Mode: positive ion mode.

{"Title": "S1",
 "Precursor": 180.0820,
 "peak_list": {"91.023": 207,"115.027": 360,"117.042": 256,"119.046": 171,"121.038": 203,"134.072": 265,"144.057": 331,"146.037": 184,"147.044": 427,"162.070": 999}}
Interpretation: Unknown. Observed at 0.2 min.

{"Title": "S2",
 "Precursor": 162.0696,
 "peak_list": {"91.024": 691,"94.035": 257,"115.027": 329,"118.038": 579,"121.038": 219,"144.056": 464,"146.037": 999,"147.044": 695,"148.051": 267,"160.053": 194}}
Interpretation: Unknown. Observed at 0.2 min.

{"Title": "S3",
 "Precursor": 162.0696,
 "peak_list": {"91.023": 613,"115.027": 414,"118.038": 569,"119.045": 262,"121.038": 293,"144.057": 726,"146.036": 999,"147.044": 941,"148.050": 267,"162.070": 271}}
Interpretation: Unknown. Observed at 0.3 min.

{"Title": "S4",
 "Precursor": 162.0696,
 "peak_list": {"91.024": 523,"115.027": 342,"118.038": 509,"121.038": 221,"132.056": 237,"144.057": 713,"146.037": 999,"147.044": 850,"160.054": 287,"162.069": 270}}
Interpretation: No annotation. Observed at 0.3 min.

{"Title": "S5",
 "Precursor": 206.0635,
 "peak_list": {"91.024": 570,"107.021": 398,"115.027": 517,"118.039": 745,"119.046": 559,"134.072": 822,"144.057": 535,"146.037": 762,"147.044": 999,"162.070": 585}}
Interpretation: No annotation. Observed at 0.4 min.

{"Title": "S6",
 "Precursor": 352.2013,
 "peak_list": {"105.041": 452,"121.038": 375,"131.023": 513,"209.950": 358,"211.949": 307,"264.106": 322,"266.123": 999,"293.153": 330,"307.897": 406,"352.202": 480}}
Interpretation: Unknown. Observed at 0.4 min.

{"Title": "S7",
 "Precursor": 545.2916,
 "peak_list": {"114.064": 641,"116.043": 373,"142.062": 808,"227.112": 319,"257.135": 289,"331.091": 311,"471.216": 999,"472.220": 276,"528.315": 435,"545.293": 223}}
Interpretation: No confident match or formula. Observed at 0.5 min.

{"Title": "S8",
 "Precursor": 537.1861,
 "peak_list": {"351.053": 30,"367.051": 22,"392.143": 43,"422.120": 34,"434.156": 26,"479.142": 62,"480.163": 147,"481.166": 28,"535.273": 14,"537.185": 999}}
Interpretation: Unassigned. Observed at 0.6 min.

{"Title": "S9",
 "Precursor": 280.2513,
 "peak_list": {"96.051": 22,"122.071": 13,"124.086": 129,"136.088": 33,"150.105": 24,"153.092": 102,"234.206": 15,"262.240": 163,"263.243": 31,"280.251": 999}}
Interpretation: Losses from the precursor: H2O to 262.240. Observed at 0.6 min.

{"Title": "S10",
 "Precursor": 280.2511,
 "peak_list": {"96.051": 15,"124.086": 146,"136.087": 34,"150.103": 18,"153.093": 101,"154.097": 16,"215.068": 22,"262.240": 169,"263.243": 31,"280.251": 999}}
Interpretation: Losses from the precursor: H2O to 262.240. By mass alone: 136.087 C7H10N3+. Observed at 0.7 min.

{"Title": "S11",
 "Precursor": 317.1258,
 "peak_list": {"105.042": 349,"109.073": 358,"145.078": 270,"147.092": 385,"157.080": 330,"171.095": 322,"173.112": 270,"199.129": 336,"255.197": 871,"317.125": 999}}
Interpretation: By mass alone: 147.092 C9H11N2+. Observed at 0.7 min.

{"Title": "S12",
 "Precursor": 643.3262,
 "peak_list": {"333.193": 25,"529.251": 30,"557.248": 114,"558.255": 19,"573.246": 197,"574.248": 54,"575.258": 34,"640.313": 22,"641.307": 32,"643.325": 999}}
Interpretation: Best ion formula, uncertain: C30H48N6NaO6S+. A better scan would help confirm this. Observed at 0.9 min.

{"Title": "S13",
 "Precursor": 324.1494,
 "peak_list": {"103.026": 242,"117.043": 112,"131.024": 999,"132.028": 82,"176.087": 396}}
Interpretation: Not annotated. Observed at 1.0 min.

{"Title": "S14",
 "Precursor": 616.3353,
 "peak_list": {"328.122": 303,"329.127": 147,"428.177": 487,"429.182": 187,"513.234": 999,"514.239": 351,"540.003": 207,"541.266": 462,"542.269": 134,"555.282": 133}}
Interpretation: Formula candidates: C30H50NO12+, score 0.14. Observed at 1.2 min.

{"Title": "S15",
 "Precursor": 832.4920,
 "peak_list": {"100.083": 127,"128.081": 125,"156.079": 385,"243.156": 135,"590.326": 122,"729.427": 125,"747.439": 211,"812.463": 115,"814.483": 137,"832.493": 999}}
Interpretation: By mass alone: 128.081 C5H10N3O+. Observed at 1.2 min.

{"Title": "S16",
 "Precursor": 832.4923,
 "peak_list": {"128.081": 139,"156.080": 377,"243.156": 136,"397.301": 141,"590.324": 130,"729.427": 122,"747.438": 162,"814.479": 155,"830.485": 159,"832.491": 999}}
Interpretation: Losses from the precursor: H2O to 814.479. By mass alone: 128.081 C5H10N3O+. Observed at 1.2 min.

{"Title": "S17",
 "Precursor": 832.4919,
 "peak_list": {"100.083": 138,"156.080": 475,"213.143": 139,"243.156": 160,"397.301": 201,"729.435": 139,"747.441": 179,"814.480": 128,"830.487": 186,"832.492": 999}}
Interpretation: Losses from the precursor: H2O to 814.480. Observed at 1.3 min.

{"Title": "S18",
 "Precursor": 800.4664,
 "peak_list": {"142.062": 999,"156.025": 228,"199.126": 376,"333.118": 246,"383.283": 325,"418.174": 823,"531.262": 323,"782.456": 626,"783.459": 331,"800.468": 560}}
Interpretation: Losses from the precursor: H2O to 782.456. Observed at 1.4 min.

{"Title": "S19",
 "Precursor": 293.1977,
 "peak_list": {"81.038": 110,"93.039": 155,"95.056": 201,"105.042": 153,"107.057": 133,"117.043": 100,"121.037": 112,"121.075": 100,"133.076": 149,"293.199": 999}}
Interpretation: By mass alone: 133.076 C8H9N2+. Observed at 1.4 min.

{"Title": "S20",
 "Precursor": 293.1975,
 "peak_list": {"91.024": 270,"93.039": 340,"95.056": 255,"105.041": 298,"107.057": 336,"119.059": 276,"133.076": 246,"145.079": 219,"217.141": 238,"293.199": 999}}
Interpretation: By mass alone: 133.076 C8H9N2+. Observed at 1.4 min.

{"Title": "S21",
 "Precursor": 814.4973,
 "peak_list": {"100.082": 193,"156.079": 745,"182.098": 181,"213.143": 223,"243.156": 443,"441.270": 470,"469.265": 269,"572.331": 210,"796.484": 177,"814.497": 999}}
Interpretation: Losses from the precursor: H2O to 796.484. Observed at 1.4 min.

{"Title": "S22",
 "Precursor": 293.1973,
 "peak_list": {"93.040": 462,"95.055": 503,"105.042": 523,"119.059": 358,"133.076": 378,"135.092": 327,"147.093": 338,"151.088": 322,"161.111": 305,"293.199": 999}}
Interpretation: By mass alone: 135.092 C8H11N2+, 133.076 C8H9N2+. Observed at 1.4 min.

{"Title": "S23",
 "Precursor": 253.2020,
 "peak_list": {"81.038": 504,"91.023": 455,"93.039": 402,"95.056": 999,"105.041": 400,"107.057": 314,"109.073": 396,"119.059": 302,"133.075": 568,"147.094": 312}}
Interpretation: Unknown. Observed at 1.5 min.

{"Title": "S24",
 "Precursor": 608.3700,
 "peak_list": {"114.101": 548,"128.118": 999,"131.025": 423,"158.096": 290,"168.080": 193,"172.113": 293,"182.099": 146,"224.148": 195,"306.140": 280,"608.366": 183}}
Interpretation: By mass alone: 158.096 C11H12N+, 128.118 C6H14N3+. Observed at 1.5 min.

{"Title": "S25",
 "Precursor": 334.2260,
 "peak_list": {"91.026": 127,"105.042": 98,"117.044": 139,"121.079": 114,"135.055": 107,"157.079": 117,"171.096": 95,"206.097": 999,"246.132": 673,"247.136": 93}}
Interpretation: Not annotated. Observed at 1.5 min.

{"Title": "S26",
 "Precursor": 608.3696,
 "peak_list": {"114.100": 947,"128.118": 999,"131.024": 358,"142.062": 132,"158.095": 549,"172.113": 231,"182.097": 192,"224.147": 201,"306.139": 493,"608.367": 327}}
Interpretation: By mass alone: 172.113 C12H14N+, 128.118 C6H14N3+. Observed at 1.6 min.

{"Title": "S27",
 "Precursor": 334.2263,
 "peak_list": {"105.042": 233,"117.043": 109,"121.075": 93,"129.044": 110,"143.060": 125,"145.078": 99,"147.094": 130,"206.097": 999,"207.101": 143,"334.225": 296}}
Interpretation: By mass alone: 143.060 C9H7N2+. Observed at 1.6 min.

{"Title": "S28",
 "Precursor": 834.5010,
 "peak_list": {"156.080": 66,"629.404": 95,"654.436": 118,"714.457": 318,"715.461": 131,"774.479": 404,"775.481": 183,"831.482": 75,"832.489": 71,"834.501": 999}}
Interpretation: Losses from the precursor: C2H4O2 to 774.479, C6H12O6 to 654.436. Observed at 1.6 min.

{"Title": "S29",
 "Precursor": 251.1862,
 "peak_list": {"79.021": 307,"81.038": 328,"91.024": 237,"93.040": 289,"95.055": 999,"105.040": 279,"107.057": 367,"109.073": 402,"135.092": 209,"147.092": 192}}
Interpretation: By mass alone: 147.092 C9H11N2+. Observed at 1.6 min.

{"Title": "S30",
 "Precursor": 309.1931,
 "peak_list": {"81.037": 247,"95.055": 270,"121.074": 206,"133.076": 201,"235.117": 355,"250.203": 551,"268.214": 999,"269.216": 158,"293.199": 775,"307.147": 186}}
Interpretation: By mass alone: 133.076 C8H9N2+. Observed at 1.6 min.

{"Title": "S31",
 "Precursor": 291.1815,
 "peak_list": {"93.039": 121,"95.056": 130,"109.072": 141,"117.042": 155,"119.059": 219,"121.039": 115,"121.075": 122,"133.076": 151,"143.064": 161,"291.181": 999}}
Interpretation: By mass alone: 133.076 C8H9N2+. Observed at 1.6 min.

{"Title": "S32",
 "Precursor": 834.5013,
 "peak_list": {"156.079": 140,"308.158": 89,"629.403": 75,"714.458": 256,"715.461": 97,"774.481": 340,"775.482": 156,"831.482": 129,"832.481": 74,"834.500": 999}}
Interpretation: Losses from the precursor: C2H4O2 to 774.481. Observed at 1.7 min.

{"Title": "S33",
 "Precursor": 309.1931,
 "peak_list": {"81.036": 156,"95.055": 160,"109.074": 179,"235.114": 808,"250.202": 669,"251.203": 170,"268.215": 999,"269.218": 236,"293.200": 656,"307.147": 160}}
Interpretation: No confident match or formula. Observed at 1.7 min.

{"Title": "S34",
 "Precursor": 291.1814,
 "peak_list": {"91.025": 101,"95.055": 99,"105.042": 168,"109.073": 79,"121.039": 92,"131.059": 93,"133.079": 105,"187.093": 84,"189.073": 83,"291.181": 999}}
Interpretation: Unknown. Observed at 1.7 min.

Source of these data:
Sample origin: Moorena bouillonii
MS platform: impact HD
Latitude and longitude as deposited: 13.44 N, 144.64 E
Setting: Guam
Material: cyanobacterial biomass
Extract: dichloromethane-methanol (2:1)
Shrimp association: nonshrimp
Dataset: Moorena bouillonii extracts
